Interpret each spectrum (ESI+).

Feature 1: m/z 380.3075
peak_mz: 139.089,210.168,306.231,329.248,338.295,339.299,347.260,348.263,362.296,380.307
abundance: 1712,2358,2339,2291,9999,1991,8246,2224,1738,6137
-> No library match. Tentative formulas, best first: C25H38N3+ (30% of fragment height). Precursor loses H2O to 362.296, C2H2O to 338.295. RT 314 s.

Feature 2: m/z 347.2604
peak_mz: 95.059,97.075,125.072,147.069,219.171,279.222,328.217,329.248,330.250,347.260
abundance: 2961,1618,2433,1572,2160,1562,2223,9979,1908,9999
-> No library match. Tentative formulas, best first: C22H35O3+ (12% of fragment height). Precursor loses H2O to 329.248. By mass alone: 125.072 C6H9N2O+, 97.075 C5H9N2+. RT 320 s.

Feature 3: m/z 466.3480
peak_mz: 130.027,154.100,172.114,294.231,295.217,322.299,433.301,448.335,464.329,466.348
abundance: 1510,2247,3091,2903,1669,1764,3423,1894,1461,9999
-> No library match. No confident formula. Precursor loses H2O to 448.335. RT 324 s.

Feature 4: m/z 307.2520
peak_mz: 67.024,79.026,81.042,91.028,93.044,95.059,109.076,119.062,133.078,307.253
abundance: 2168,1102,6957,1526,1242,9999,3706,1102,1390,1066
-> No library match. No confident formula. By mass alone: 93.044 C5H5N2+. RT 326 s.

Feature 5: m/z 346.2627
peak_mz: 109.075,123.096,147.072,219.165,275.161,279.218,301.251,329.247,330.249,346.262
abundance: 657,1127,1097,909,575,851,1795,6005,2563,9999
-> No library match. No confident formula. RT 329 s.

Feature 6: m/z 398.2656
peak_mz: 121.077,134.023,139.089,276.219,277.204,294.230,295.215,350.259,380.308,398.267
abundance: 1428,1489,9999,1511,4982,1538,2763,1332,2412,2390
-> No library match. No confident formula. RT 332 s.

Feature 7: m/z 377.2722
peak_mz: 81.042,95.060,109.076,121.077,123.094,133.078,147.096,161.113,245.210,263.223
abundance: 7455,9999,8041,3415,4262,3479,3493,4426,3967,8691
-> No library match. No confident formula. By mass alone: 109.076 C6H9N2+, 95.060 C5H7N2+. RT 333 s.

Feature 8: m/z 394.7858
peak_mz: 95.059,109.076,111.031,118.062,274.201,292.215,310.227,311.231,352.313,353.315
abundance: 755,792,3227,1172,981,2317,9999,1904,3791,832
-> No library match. No confident formula. By mass alone: 109.076 C6H9N2+. RT 342 s.

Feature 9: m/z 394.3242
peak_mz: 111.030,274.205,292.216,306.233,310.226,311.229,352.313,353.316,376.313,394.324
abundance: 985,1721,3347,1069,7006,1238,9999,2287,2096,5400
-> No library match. No confident formula. Precursor loses H2O to 376.313, C2H2O to 352.313. RT 343 s.

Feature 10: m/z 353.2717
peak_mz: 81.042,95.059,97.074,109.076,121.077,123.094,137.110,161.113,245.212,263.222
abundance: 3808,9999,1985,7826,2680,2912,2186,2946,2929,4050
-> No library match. No confident formula. By mass alone: 109.076 C6H9N2+. RT 343 s.

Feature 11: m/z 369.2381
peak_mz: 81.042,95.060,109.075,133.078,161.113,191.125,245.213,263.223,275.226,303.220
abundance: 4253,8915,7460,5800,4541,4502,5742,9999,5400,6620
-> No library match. No confident formula. By mass alone: 109.075 C6H9N2+, 95.060 C5H7N2+. RT 344 s.

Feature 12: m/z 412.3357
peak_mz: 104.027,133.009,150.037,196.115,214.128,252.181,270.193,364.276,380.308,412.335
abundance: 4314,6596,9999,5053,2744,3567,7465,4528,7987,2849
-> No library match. No confident formula. Precursor loses CH4O to 380.308. RT 348 s.

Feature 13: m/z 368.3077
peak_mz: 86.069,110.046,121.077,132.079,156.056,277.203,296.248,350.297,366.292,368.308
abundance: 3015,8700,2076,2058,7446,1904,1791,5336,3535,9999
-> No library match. No confident formula. Precursor loses H2O to 350.297. RT 353 s.

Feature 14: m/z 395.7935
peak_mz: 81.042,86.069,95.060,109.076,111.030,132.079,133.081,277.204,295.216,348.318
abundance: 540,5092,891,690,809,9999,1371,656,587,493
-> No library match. No confident formula. By mass alone: 109.076 C6H9N2+, 95.060 C5H7N2+. RT 360 s.

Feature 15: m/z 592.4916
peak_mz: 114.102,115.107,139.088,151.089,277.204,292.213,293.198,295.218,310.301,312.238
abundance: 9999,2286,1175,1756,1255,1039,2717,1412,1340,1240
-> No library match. No confident formula. By mass alone: 114.102 C5H12N3+. RT 368 s.

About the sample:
Species named by the depositors: Several mushrooms species
Instrument: impact HD
Study design: Wild mushroom fruiting bodies collected at a regional mushroom festival were profiled by untargeted LC-MS/MS to catalogue their metabolites. Samples are many different species with no treatment groups; blanks and QC runs are included.
Setting: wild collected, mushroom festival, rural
Extract: methanol
Material: mushroom fruiting body tissue
Title: Mount Pisgah Mushrooms 2019 Samples
MassIVE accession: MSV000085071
